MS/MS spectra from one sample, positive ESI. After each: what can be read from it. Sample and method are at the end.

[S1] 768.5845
strong (>30%): 184.074 [C5H15NO4P+] 768.593 [C44H83NO7P+ precursor]
medium (5-30%): 629.557 [C41H73O4+] 624.510 [C37H71NO4P+] 627.529 185.078 765.513 623.503 577.520 [C37H69O4+]
weak (<5%): 766.542 146.982 385.269 579.535 [C37H71O4+] 764.608 630.584 765.600 184.019
Assignment: Best ion formula, uncertain: C44H83NO7P+. Class: Glycerophospholipids. A better scan would help confirm this. Confidence 0.88. Elutes at 630 s.

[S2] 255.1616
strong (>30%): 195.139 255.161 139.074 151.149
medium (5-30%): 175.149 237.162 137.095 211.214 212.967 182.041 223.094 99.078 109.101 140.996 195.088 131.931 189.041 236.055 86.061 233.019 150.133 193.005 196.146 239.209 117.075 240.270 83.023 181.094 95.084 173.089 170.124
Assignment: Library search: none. No formula scored well. Losses from the precursor: C2H4O2 to 195.139. Elutes at 174 s.

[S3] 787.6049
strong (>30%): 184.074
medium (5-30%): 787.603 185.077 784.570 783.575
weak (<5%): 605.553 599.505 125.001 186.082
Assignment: Composition C44H85NO8P+; not identified further. What was isolated is the M+1 isotope of that ion. Confidence 0.97. Elutes at 881 s.

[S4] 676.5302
strong (>30%): 313.274 [C19H37O3+] 676.530 [C37H75NO7P+ precursor] 285.245 [C17H33O3+] 535.509 [C35H67O3+]
medium (5-30%): 314.271 [C18H36NO3+] 279.273 436.295 536.507 [C34H66NO3+] 674.364 364.255 129.035 [C9H5O+] 289.265 123.116 366.194 117.092 [C6H13O2+] 144.067 [C6H10NO3+] 184.080 203.128 [C10H19O4+] 79.056 [C6H7+] 121.099 537.508 265.251 555.361 663.497 287.252 505.248 522.979 124.993 317.068 637.589 534.517 539.293 150.133 507.333 567.607 628.544
Assignment: Probably PE O-32:1, C37H74NO7P, as [M+H]+. Confidence 0.74. Elutes at 587 s.

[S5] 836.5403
strong (>30%): 651.535 184.075 [C5H15NO4P+] 836.550 [C46H79NO10P+ precursor] 652.536
medium (5-30%): 653.547 834.592 834.499 654.554 833.587 832.580 185.079 655.566 656.574 649.517 341.304 [C21H41O3+] 125.003 119.085 [C9H11+] 834.456 651.472 780.550 [C44H79NO8P+ (C2O2 lost)] 204.090 385.274 655.541
weak (<5%): 146.986 [C4H4O4P+] 549.483 834.340 733.563 833.477 124.975 478.321 [C27H44NO6+] 203.170 650.525 734.583 284.035 230.986 311.236
Assignment: Composition C46H79NO10P+; not identified further. Class: Glycerophospholipids. Confidence 0.98. Elutes at 486 s.

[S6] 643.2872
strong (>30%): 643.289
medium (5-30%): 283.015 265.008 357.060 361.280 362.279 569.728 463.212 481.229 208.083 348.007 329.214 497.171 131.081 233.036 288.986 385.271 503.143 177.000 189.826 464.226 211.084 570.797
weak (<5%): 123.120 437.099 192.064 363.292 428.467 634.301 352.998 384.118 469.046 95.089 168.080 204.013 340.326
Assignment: Composition C29H49NaO12P+; not identified further. Another ion of the same compound would help confirm this. Elutes at 222 s.

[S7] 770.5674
strong (>30%): 184.076 629.546 146.984 [C4H4O4P+]
medium (5-30%): 770.573 [C43H81NO8P+ precursor] 756.551 [C42H79NO8P+ (CH2 lost)] 626.521 760.583 627.543 [C41H71O4+] 625.511 768.557 341.305 [C21H41O3+] 767.527 630.552 757.556 478.337 599.511 [C39H67O4+] 752.529 164.997 [C4H6O5P+] 766.535 600.507 271.239 577.524 [C37H69O4+] 723.507 162.955 124.997
weak (<5%): 767.596 81.030 697.469 628.559 724.505 709.503 157.123 [C9H17O2+] 161.130 504.346 [C26H51NO6P+] 86.095 551.503
Assignment: Best ion formula, uncertain: C43H81NO8P+. Confidence 0.84. Elutes at 664 s.

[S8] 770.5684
strong (>30%): 184.076 629.550 [C41H73O4+] 630.553 770.572 [C43H81NO8P+ precursor]
medium (5-30%): 768.564 627.537 [C41H71O4+] 628.538 631.563 121.106 341.312 87.044 [C4H7O2+] 146.985 [C4H4O4P+] 268.273 81.069 [C6H9+] 450.296 267.271 [C18H35O+]
weak (<5%): 204.092 171.114 738.531 264.268 [C18H34N+] 197.012 767.516 197.059 366.145 530.367 274.092 577.525 [C37H69O4+] 750.531 163.019 125.003 632.580 119.087 166.060 333.303 726.531 768.037
Assignment: Best ion formula, uncertain: C43H81NO8P+. Class: Glycerophospholipids. Confidence 0.85. Elutes at 606 s.

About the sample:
Source: Mus musculus
Acquired on: maXis
Sample: treatment: poly I:C, no Streptococcus; material: fetal brain
Study: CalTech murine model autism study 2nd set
